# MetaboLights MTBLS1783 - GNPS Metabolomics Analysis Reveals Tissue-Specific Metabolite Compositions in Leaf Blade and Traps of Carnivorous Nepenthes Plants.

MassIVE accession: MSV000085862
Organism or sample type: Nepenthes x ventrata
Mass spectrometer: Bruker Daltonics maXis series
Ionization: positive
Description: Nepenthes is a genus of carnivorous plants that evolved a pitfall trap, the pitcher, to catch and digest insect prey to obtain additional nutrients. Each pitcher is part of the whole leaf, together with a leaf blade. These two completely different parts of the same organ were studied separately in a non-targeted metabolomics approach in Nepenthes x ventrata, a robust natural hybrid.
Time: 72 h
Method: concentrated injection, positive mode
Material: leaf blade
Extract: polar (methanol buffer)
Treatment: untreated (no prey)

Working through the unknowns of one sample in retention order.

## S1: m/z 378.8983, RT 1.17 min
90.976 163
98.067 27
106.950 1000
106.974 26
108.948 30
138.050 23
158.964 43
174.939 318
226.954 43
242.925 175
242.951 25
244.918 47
Reads as inorganic or metal-containing ion. (p = 0.80)

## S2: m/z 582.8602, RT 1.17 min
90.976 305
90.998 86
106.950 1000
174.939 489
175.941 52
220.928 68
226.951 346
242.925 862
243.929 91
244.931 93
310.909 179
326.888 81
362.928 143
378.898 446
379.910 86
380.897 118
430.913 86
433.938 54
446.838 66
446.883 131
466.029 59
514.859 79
Reads as inorganic or metal-containing ion. (p = 0.80)

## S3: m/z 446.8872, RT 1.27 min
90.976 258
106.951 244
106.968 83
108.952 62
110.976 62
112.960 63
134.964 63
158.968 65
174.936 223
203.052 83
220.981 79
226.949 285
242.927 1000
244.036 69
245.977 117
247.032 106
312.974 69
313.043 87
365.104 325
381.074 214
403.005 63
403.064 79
Reads as inorganic or metal-containing ion. A better scan would help confirm this. (p = 0.77)

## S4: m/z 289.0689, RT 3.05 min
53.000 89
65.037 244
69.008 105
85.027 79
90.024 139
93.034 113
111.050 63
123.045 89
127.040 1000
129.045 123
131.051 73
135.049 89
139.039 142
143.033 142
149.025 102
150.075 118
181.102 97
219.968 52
Best ion formula, uncertain: C15H13O6+. The call may need more than this one scan. (p = 0.61).
Fragment ions: 143.033 C6H7O4+; 139.039 C7H7O3+; 127.040 C6H7O3+; 93.034 C6H5O+; 85.027 C4H5O2+; 65.037 C5H5+

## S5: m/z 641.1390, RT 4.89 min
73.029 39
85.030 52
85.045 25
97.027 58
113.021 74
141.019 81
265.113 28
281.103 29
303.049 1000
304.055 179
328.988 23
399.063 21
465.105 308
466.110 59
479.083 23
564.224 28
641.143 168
[M+H]+ of C27H28O18; a weak lead is Nelumboside, O=C(O)C1OC(Oc2c(-c3ccc(O)c(O)c3)oc3cc(O)cc(O)c3c2=O)C(O)C(O)C1OC1OC(CO)C(O)C(O)C1O or something close to it. Class: Flavonoids. (p = 0.52).
Fragment ions: 303.049 C15H11O7+; 141.019 C6H5O4+; 97.027 C5H5O2+

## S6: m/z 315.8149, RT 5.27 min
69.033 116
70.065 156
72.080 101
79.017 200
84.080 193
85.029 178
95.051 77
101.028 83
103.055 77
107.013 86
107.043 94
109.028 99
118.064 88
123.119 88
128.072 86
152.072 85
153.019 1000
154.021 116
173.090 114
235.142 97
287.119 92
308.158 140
By mass alone: 85.029 C4H5O2+, 84.080 C5H10N+, 72.080 C4H10N+, 70.065 C4H8N+. Commonly read as 84.080 (lysine or pipecolate immonium), 70.065 (proline immonium), though other structures fit. No formula scored well. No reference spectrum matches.

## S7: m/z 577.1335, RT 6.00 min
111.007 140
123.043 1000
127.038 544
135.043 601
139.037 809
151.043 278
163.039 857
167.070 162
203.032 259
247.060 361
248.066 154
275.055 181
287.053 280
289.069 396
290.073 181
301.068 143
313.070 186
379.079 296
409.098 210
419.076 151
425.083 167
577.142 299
Best ion formula, uncertain: C30H25O12+. A better scan would help confirm this. (p = 0.86).
Possible structures for C30H24O12 [M+H]+ (probability): 0.11 Epicatechin-(2beta->7,4beta->6)-catechin, Oc1cc(O)c2c(c1)OC1(c3ccc(O)c(O)c3)Oc3cc4c(c(O)c3C2C1O)CC(O)C(c1ccc(O)c(O)c1)O4; 0.89 not listed
Fragment ions: 419.076 C23H15O8+; 379.079 C21H15O7+; 313.070 C17H13O6+; 301.068 C16H13O6+; 289.069 C15H13O6+; 287.053 C15H11O6+; 275.055 C14H11O6+; 247.060 C13H11O5+; 203.032 C11H7O4+; 167.070 C9H11O3+; 163.039 C9H7O3+; 135.043 C8H7O2+; 127.038 C6H7O3+; 123.043 C7H7O2+; 111.007 C5H3O3+

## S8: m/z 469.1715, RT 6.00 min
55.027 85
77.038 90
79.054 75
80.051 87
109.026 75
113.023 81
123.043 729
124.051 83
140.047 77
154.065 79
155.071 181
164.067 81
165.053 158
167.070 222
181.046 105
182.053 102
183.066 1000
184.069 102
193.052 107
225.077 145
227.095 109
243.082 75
C22H29O11+; most likely C22H28O11 as [M+H]+. No structure assigned. A better scan would help confirm this. (p = 0.89).
Possible structures for C22H28O11 [M+H]+ (probability): 0.12 COc1cc(C(=O)C(CO)Oc2c(OC)cc(C(O)C(O)CO)cc2OC)cc(OC)c1O (in silico); 0.88 not listed
Fragment ions: 183.066 C9H11O4+; 167.070 C9H11O3+; 165.053 C9H9O3+; 155.071 C8H11O3+; 123.043 C7H7O2+; 113.023 C5H5O3+; 79.054 C6H7+; 77.038 C6H5+

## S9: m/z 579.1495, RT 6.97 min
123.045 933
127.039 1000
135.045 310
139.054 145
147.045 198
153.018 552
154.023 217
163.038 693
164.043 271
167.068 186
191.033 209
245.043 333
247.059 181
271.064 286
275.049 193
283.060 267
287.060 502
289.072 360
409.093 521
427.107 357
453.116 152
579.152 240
Best ion formula, uncertain: C30H27O12+. Class: Flavonoids. (p = 0.81).
Possible structures for C30H26O12 [M+H]+ (probability): 0.07 Oc1ccc(C2Oc3c(c(O)cc(O)c3-c3c(O)cc(O)c4c3OC(c3ccc(O)c(O)c3)C(O)C4)CC2O)cc1O; 0.03 Oc1ccc(C2Oc3cc(O)c(-c4c(O)cc(O)c5c4OC(c4ccc(O)c(O)c4)C(O)C5)c(O)c3CC2O)cc1O; 0.90 not listed
Fragment ions: 579.152 C30H27O12+ precursor; 453.116 C24H21O9+; 409.093 C22H17O8+; 287.060 C8H15O11+; 283.060 C16H11O5+; 271.064 C8H15O10+; 247.059 C13H11O5+; 245.043 C13H9O5+; 191.033 C10H7O4+; 163.038 C9H7O3+; 153.018 C7H5O4+; 139.054 C11H7+; 135.045 C8H7O2+; 127.039 C6H7O3+; 123.045 C7H7O2+

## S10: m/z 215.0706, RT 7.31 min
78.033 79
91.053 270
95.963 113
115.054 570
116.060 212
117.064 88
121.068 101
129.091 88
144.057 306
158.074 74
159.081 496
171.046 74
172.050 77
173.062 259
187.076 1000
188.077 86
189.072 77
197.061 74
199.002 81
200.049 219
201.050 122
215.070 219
Composition C13H11O3+; not identified further. A better scan would help confirm this. (p = 0.96).
Possible structures for C13H10O3 [M+H]+ (probability): 0.08 4,5'-Dimethylangelicin, Cc1cc2c(ccc3c(C)cc(=O)oc32)o1; 0.05 anhydrobarakol, Cc1cc2cc(=O)cc3oc(C)cc(o1)c23; 0.87 not listed
Fragment ions: 215.070 C13H11O3+ precursor; 187.076 C12H11O2+ loss of CO; 159.081 C11H11O+ loss of C2O2; 144.057 C10H8O+•; 115.054 C9H7+; 91.053 C7H7+

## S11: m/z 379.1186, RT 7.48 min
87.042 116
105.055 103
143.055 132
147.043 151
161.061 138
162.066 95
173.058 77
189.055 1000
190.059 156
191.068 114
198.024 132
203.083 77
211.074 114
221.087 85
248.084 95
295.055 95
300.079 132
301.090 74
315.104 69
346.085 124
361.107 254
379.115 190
Best ion formula, uncertain: C22H19O6+. A better scan would help confirm this. (p = 0.63).
Fragment ions: 379.115 C22H19O6+ precursor; 361.107 C22H17O5+ loss of H2O; 346.085 C21H14O5+•; 300.079 C20H12O3+•; 211.074 C14H11O2+; 203.083 C16H11+; 189.055 C11H9O3+; 173.058 C11H9O2+; 147.043 C9H7O2+; 105.055 C4H9O3+

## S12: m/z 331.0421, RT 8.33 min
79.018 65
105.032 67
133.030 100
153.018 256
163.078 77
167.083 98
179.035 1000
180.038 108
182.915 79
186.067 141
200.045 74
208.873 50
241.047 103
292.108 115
Best ion formula, uncertain: C16H11O8+. A better scan would help confirm this.

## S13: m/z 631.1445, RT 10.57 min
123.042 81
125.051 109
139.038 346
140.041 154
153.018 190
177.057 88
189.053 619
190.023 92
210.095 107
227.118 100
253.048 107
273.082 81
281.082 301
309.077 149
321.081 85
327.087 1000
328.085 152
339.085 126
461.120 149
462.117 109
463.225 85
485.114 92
Candidate ion formulas, none certain: C22H35N2O15S2+ 0.21. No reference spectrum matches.

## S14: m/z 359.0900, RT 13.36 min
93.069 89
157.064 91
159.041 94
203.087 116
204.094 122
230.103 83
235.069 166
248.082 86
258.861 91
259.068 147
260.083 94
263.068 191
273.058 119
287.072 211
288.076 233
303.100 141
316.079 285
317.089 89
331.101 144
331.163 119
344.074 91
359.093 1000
Best ion formula, uncertain: C22H15O5+.

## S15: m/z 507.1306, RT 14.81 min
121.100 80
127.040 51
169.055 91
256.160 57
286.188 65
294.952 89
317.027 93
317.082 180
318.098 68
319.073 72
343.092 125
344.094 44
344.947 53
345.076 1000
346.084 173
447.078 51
Neutral losses: C6H10O5 to 345.076. By mass alone: 121.100 C9H13+. No formula scored well. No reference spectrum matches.

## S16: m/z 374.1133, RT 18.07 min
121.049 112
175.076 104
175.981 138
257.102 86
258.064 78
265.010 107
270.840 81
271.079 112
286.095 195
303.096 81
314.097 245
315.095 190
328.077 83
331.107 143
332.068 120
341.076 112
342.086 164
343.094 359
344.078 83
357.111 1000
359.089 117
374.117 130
Neutral losses: CH4O to 342.086, C3H6 to 332.068, HNCO to 331.107. No formula scored well. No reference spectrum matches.

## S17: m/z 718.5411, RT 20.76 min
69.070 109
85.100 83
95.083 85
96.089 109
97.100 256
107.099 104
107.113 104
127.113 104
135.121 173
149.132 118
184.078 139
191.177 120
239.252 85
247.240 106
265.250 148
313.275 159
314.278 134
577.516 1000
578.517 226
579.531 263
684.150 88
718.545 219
By mass alone: 149.132 C11H17+, 97.100 C7H13+, 85.100 C6H13+, 69.070 C5H9+. No formula scored well. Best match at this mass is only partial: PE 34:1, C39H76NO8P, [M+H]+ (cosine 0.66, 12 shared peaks).

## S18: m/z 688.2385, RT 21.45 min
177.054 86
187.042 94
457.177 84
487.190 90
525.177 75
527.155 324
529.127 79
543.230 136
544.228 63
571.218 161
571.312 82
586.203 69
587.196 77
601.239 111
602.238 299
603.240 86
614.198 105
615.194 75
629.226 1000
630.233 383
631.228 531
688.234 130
Neutral losses: C3H2O3 to 602.238. Candidate ion formulas, none certain: C25H42N3O19+ 0.13. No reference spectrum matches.

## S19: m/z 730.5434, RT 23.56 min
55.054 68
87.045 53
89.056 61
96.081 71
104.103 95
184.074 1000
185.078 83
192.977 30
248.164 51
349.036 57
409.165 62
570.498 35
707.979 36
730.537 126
By mass alone: 96.081 C6H10N+, 55.054 C4H7+. No formula scored well. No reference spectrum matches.

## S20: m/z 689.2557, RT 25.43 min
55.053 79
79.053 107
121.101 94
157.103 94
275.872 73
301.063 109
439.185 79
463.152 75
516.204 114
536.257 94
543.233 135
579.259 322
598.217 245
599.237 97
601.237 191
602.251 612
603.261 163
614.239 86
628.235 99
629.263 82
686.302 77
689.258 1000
By mass alone: 121.101 C9H13+, 55.053 C4H7+. No formula scored well. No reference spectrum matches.

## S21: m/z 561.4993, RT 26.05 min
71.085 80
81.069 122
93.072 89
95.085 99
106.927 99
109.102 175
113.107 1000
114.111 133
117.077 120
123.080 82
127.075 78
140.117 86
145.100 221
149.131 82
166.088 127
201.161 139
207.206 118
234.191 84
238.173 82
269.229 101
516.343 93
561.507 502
By mass alone: 145.100 C11H13+, 113.107 C6H13N2+, 95.085 C7H11+, 81.069 C6H9+, 71.085 C5H11+. No formula scored well. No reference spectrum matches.

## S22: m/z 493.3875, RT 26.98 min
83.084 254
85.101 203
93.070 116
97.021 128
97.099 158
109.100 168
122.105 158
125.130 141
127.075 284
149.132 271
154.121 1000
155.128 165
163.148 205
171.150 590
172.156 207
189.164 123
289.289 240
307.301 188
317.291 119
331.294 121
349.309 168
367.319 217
By mass alone: 171.150 C9H19N2O+, 163.148 C12H19+, 149.132 C11H17+, 93.070 C7H9+, 85.101 C6H13+, 83.084 C6H11+. No formula scored well. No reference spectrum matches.

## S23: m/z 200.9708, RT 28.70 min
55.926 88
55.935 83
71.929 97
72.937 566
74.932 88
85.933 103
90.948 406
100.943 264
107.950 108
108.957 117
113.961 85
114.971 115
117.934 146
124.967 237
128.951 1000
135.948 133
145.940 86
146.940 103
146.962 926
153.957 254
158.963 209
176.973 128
Reads as inorganic or metal-containing ion. (p = 0.80)
